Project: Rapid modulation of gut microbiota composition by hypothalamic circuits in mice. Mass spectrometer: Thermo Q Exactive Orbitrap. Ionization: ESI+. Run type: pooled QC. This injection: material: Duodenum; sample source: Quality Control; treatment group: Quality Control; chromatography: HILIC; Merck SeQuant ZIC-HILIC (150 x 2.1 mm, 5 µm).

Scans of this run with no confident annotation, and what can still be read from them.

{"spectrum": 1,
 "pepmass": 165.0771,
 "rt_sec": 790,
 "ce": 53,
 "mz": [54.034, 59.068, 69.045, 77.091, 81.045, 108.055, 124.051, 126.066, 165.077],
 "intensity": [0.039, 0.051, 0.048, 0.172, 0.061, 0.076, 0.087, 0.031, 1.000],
 "label": ["C3H4N+", "", "C3H5N2+ (loss of C4H4N2O)", "", "C4H5N2+ (loss of C3H4N2O)", "C5H6N3+ (loss of C2H3NO)", "C5H6N3O+ (loss of C2H3N)", "C5H8N3O+ (loss of C2HN)", "precursor"]}
Interpretation: Tentative composition C7H9N4O+. Likely class: Imidazopyrimidines.

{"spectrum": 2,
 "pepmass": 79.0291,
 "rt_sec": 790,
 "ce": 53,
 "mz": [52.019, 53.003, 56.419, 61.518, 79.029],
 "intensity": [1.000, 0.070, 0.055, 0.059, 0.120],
 "label": ["C3H2N+ (loss of HCN)", "", "", "", "precursor"]}
Interpretation: Ion C4H3N2+, likely [M+H]+ of C4H2N2; structure open.

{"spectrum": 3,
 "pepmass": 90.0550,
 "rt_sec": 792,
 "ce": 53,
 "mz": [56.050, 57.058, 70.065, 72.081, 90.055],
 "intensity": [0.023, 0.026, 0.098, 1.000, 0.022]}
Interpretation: Tentative composition C3H8NO2+. Much of the strong signal is not assigned to this ion.

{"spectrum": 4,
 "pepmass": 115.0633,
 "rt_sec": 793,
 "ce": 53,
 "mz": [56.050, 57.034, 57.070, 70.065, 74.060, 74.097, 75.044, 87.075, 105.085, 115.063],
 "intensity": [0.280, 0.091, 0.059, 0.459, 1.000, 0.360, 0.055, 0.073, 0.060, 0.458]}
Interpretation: Fragments with one fitting formula: 75.044 C3H7O2+, 74.060 C3H8NO+, 70.065 C4H8N+, 57.070 C4H9+, 57.034 C3H5O+, 56.050 C3H6N+. Commonly read as 70.065 (proline immonium), though other structures fit. No formula scored well. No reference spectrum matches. The spectrum may be mixed.

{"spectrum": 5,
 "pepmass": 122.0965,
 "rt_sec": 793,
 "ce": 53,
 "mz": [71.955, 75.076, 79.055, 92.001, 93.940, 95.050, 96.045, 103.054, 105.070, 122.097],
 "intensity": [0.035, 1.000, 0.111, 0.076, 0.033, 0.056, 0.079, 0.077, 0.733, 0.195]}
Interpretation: Ion formula C8H12N+; adduct and structure open. This scan alone may not settle the call. The spectrum may be mixed.

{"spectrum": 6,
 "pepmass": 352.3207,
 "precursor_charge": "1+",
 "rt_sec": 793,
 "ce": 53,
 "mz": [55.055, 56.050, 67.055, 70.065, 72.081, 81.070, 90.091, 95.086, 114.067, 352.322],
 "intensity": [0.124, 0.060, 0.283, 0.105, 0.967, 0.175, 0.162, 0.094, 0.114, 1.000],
 "label": ["C4H7+", "C3H6N+", "C5H7+", "C4H8N+", "C4H10N+", "C6H9+", "C4H12NO+", "C7H11+", "", "precursor"]}
Interpretation: [M+H]+ of C22H41NO2; a weak lead is 2-(dimethylamino)ethyl (9Z,12Z)-octadeca-9,12-dienoate, CCCCCC=CCC=CCCCCCCCC(=O)OCCN(C)C or something close to it. Likely class: Fatty Acyls.
Structure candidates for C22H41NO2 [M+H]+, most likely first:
2-(dimethylamino)ethyl (9Z,12Z)-octadeca-9,12-dienoate, CCCCCC=CCC=CCCCCCCCC(=O)OCCN(C)C, p=0.56
N-(1-hydroxybutan-2-yl)octadeca-9,12-dienamide, CCCCCC=CCC=CCCCCCCCC(=O)NC(CC)CO, p=0.05
not listed, p=0.39

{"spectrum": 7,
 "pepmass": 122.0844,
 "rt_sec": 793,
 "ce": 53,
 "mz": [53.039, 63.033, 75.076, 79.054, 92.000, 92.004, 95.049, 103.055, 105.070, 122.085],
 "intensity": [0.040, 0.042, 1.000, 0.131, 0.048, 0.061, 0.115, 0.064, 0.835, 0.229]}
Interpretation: Fragments with one fitting formula: 79.054 C6H7+. No formula scored well. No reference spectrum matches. The spectrum may be mixed.

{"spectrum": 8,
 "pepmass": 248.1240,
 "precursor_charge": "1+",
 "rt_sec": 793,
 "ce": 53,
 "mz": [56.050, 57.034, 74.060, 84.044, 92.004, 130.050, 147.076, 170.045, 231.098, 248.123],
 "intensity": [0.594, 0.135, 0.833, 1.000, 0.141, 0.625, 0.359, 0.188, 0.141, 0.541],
 "label": ["C3H6N+", "C3H5O+", "C3H8NO+", "C4H6NO+", "", "C5H8NO3+", "C5H11N2O3+", "C7H8NO4+ (loss of C2H10N2O)", "C9H15N2O5+ (loss of NH3)", "precursor"]}
Interpretation: [M+H]+ of C9H17N3O5; a weak lead is H-thr-gln-oh, CC(O)C(N)C(=O)NC(CCC(N)=O)C(=O)O or something close to it.
Structure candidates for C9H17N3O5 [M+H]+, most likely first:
H-thr-gln-oh, CC(O)C(N)C(=O)NC(CCC(N)=O)C(=O)O, p=0.55
not listed, p=0.45

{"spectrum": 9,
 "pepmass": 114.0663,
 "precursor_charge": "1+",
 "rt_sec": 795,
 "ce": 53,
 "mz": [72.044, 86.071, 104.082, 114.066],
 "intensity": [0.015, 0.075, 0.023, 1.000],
 "label": ["C3H6NO+ (loss of CH2N2)", "C3H8N3+ (loss of CO)", "", "precursor"]}
Interpretation: [M+H]+ of C4H7N3O, probably Creatinine, CN1CC(=O)NC1=N.
Structure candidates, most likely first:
Creatinine, CN1CC(=O)NC1=N as [M+H]+, p=0.71
Creatine, CN(CC(=O)O)C(=N)N as [M+H-H2O]+, p=0.05
not listed, p=0.24

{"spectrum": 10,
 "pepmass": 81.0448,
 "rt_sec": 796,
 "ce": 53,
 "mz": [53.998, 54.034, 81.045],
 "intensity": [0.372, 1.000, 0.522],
 "label": ["", "C3H4N+ (loss of HCN)", "precursor"]}
Interpretation: Ion C4H5N2+, likely [M+H]+ of C4H4N2; structure open.
Structure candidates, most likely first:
Pyrimidine, c1cncnc1 as [M+H]+, p=0.34
1H-imidazol-5-ylmethanol, OCc1cnc[nH]1 as [M+H-H2O]+, p=0.07
Pyrazine, c1cnccn1 as [M+H]+, p=0.03
not listed, p=0.56

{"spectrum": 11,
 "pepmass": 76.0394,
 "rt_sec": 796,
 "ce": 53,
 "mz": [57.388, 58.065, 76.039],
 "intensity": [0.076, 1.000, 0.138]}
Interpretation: Ion formula C2H6NO2+; adduct and structure open. This scan alone may not settle the call. Much of the strong signal is not assigned to this ion.

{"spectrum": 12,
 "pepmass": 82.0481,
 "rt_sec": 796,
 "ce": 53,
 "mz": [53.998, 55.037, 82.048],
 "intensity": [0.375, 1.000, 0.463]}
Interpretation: Ion formula C4H5N2+; adduct and structure open. The selected precursor is its M+1 isotope peak.

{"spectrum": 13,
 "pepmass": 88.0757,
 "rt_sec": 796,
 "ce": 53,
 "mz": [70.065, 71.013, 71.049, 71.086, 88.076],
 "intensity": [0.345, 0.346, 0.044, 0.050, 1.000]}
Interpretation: Ion C4H10NO+, likely [M+H]+ of C4H9NO; structure open.

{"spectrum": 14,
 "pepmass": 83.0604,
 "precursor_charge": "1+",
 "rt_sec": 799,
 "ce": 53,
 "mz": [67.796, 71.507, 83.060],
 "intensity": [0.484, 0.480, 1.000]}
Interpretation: Ion formula C4H7N2+; adduct and structure open. This scan alone may not settle the call.

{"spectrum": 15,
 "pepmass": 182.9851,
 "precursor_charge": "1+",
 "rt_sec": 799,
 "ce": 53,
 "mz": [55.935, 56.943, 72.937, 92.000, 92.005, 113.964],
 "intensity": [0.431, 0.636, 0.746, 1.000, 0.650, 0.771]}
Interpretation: Likely inorganic or metal-containing ion.

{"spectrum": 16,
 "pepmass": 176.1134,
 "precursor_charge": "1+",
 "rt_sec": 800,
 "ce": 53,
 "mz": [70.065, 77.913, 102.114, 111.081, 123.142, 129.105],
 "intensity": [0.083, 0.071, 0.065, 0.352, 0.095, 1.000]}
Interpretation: No formula scored well. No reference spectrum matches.

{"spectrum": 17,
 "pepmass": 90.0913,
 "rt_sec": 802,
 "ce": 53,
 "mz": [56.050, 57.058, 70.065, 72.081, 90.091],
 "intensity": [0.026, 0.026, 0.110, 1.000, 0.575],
 "label": ["", "", "", "C4H10N+ (loss of H2O)", "precursor"]}
Interpretation: [M+H]+ of C4H11NO, probably Dimethylethanolamine, CN(C)CCO. Likely class: Organonitrogen compounds. The spectrum may be mixed.
Structure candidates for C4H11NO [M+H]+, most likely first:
Dimethylethanolamine, CN(C)CCO, p=0.77
not listed, p=0.23

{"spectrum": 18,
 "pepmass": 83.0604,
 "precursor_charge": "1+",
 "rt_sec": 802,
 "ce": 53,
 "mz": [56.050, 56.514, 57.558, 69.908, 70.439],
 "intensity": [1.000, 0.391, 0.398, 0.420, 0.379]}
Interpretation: Ion formula C4H7N2+; adduct and structure open. This scan alone may not settle the call. Much of the strong signal is not assigned to this ion.

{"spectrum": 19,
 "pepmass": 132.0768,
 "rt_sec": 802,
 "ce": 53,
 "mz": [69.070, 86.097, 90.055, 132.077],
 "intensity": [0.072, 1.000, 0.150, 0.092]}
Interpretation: Ion formula C4H10N3O2+; adduct and structure open. Much of the strong signal is not assigned to this ion. The spectrum may be mixed.

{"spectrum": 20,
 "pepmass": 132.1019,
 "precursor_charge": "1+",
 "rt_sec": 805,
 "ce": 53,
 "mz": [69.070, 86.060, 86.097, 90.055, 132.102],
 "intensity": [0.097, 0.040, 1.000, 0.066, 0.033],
 "label": ["C5H9+ (loss of CH5NO2)", "C4H8NO+ (loss of C2H6O)", "C5H12N+ (loss of CH2O2)", "C3H8NO2+ (loss of C3H6)", "precursor"]}
Interpretation: [M+H]+ of C6H13NO2; a weak lead is Leucine, CC(C)CC(N)C(=O)O or something close to it.
Structure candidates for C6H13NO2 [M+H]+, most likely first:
Leucine, CC(C)CC(N)C(=O)O, p=0.55
Isoleucine, CCC(C)C(N)C(=O)O, p=0.06
not listed, p=0.39

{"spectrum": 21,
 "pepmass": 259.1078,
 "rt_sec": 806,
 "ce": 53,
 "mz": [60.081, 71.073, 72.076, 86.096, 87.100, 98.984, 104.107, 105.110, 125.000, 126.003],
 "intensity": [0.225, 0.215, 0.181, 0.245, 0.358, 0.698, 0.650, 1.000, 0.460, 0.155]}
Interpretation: Fragments with one fitting formula: 104.107 C5H14NO+, 60.081 C3H10N+. Commonly read as 104.107 (choline), though other structures fit. No formula scored well. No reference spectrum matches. The spectrum may be mixed.

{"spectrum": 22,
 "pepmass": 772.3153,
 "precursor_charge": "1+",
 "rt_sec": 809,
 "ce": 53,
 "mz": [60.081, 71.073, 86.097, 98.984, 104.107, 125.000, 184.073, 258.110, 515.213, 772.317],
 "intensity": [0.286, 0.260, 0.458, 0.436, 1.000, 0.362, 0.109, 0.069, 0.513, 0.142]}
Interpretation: Fragments with one fitting formula: 104.107 C5H14NO+, 86.097 C5H12N+, 60.081 C3H10N+. Commonly read as 104.107 (choline), though other structures fit. No formula scored well. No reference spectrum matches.

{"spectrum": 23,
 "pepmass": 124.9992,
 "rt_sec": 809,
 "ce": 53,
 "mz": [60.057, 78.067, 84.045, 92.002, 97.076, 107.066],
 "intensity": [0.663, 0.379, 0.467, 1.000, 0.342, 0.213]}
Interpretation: No formula scored well. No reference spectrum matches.

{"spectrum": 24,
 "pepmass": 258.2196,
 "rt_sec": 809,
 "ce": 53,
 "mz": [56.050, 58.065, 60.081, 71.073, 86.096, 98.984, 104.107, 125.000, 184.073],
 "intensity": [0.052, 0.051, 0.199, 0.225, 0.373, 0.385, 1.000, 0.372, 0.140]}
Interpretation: Fragments with one fitting formula: 104.107 C5H14NO+, 86.096 C5H12N+, 60.081 C3H10N+, 58.065 C3H8N+, 56.050 C3H6N+. Commonly read as 104.107 (choline), though other structures fit. No formula scored well. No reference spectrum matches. The spectrum may be mixed.

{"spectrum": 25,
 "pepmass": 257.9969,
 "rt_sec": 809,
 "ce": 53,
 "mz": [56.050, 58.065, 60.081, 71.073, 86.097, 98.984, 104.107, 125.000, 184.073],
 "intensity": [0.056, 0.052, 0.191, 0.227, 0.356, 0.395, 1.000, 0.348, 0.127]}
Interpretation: Fragments with one fitting formula: 56.050 C3H6N+. No formula scored well. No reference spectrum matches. The spectrum may be mixed.

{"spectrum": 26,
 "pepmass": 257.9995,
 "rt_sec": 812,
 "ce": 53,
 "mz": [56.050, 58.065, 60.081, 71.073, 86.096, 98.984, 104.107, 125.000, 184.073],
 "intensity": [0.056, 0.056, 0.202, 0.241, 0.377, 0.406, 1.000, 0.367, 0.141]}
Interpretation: Fragments with one fitting formula: 56.050 C3H6N+. No formula scored well. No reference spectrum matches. The spectrum may be mixed.

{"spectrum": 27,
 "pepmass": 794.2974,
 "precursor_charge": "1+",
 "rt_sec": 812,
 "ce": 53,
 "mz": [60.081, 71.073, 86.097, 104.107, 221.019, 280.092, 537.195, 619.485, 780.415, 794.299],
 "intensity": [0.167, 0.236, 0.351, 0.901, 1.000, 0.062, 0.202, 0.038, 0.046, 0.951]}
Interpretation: Fragments with one fitting formula: 104.107 C5H14NO+, 86.097 C5H12N+, 60.081 C3H10N+. Commonly read as 104.107 (choline), 86.097 (leucine or isoleucine immonium), though other structures fit. No formula scored well. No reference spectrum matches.

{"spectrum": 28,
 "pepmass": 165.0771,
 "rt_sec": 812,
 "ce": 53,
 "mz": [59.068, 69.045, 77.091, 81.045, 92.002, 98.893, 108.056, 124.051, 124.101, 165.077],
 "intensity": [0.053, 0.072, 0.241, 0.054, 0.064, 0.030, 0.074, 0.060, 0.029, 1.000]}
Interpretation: Ion C7H9N4O+, likely [M+H]+ of C7H8N4O; structure open.

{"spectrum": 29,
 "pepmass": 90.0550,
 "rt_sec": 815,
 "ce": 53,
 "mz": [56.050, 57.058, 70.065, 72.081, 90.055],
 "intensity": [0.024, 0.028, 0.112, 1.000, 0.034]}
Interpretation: Ion formula C3H8NO2+; adduct and structure open. Much of the strong signal is not assigned to this ion.

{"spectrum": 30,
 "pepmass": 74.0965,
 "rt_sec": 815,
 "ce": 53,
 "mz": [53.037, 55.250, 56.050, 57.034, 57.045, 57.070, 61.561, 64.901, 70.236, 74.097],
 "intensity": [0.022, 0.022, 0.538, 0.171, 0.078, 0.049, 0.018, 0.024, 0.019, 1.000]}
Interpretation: Tentative composition C4H12N+.
